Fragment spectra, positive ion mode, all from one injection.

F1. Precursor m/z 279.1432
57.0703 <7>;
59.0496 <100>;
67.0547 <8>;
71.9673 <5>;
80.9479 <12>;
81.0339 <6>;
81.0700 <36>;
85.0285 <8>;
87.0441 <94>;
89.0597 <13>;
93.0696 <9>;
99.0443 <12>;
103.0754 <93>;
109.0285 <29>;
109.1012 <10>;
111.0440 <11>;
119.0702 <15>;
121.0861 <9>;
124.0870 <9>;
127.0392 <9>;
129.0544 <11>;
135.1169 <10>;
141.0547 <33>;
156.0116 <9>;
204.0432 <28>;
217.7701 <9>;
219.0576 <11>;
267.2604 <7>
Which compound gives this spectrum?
Best ion formula, uncertain: C12H23O7+. This ion alone may not settle the call. Estimated probability 0.58. RT 5.7 min.
Fragment ions: m/z 141.0547 C7H9O3+; m/z 135.1169 C10H15+; m/z 129.0544 C6H9O3+; m/z 127.0392 C6H7O3+; m/z 121.0861 C5H13O3+; m/z 119.0702 C5H11O3+; m/z 111.0440 C6H7O2+; m/z 109.1012 C8H13+; m/z 109.0285 C6H5O2+; m/z 103.0754 C5H11O2+; m/z 99.0443 C5H7O2+; m/z 93.0696 C7H9+; m/z 89.0597 C4H9O2+; m/z 87.0441 C4H7O2+; m/z 85.0285 C4H5O2+; m/z 81.0700 C6H9+; m/z 81.0339 C5H5O+; m/z 67.0547 C5H7+; m/z 59.0496 C3H7O+; m/z 57.0703 C4H9+

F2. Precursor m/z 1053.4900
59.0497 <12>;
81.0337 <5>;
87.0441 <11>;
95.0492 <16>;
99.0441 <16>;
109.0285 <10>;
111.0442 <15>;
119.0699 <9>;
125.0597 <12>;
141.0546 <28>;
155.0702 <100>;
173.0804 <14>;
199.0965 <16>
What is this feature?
Best ion formula, uncertain: C52H77O22+. Estimated probability 0.51. RT 5.7 min.
Fragment ions: m/z 199.0965 C10H15O4+; m/z 173.0804 C8H13O4+; m/z 155.0702 C8H11O3+; m/z 141.0546 C7H9O3+; m/z 125.0597 C7H9O2+; m/z 119.0699 C5H11O3+; m/z 111.0442 C6H7O2+; m/z 109.0285 C6H5O2+; m/z 99.0441 C5H7O2+; m/z 95.0492 C6H7O+; m/z 87.0441 C4H7O2+; m/z 81.0337 C5H5O+; m/z 59.0497 C3H7O+

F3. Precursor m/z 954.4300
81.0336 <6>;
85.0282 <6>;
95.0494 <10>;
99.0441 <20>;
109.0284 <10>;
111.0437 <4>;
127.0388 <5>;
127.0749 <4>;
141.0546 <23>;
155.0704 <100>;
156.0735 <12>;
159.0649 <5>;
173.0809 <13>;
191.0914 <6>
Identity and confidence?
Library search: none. Formula: undetermined. Low-mass fragments fit 155.0704 C8H11O3+, 141.0546 C7H9O3+, 109.0284 C6H5O2+, 99.0441 C5H7O2+, 95.0494 C6H7O+, 85.0282 C4H5O2+, 81.0336 C5H5O+. RT 5.7 min.

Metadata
Organism: Homo sapiens
Acquired on: Q Exactive
Study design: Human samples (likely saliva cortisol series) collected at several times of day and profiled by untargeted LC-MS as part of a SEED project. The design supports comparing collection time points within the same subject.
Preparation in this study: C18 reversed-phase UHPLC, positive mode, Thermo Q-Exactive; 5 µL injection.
Time: 12:00
Method: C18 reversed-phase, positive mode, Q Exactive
Data set: SEED - - part 1 Jan 2018
